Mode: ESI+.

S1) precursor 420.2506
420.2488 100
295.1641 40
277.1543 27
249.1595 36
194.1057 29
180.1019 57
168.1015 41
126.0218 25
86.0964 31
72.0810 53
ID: Ion formula C22H34N3O5+; adduct and structure open. This scan alone may not settle the call. tR 3.0 min.

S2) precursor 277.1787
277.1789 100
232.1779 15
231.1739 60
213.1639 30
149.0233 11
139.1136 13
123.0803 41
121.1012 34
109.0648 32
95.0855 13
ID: Mass differences fit CH2O2 to 231.1739, CH2O2 + H2O to 213.1639. Low-mass fragments fit 121.1012 C9H13+, 95.0855 C7H11+. Tentative formulas, best first: C17H25O3+ (64% of fragment height). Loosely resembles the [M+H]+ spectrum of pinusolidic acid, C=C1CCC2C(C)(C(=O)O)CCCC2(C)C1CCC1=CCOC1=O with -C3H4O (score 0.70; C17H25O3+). tR 3.0 min.

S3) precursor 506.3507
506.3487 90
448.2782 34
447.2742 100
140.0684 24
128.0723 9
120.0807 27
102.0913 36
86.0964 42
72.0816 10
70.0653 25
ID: Low-mass fragments fit 120.0807 C8H10N+, 86.0964 C5H12N+, 72.0816 C4H10N+, 70.0653 C4H8N+. tR 3.0 min.

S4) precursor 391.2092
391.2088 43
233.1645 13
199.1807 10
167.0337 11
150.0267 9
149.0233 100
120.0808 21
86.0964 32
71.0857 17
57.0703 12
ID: Low-mass fragments fit 120.0808 C8H10N+, 86.0964 C5H12N+, 71.0857 C5H11+, 57.0703 C4H9+. tR 3.0 min.

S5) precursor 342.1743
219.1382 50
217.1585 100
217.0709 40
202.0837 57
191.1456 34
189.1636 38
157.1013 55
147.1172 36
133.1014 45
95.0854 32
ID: Ion formula C17H28NO4S+; adduct and structure open. This scan alone may not settle the call. tR 3.0 min.

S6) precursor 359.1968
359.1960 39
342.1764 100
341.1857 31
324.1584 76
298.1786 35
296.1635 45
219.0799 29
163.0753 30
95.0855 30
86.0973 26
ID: Mass differences fit H2O to 341.1857, H2O + NH3 to 324.1584. Tentative composition C20H27N2O4+. tR 3.1 min.

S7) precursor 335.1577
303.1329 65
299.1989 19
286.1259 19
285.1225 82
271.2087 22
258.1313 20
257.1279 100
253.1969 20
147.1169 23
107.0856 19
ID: Mass differences fit CH4O to 303.1329. Ion C17H23N2O5+, likely [M+H]+ of C17H22N2O5; structure open. This scan alone may not settle the call. tR 3.1 min.

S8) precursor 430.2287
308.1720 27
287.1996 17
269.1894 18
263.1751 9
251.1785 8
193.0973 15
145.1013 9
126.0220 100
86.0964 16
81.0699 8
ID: Low-mass fragments fit 145.1013 C11H13+, 86.0964 C5H12N+, 81.0699 C6H9+. tR 3.2 min.

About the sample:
Species: Mus musculus
Mass spectrometer: Q-Exactive
Preparation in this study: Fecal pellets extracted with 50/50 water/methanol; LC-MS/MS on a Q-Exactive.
This injection: cage: 2; setting: In chamber; extract: 50/50 water/methanol; dose: 8 weeks; latitude and longitude as deposited: 32.84 N, 117.26 W; material: feces; time: collection 9; genotype: LDLR knockout; medium: high-fat diet; treatment: intermittent hypoxia (IHH)
Title: Mouse Fecal Metabolites
Repository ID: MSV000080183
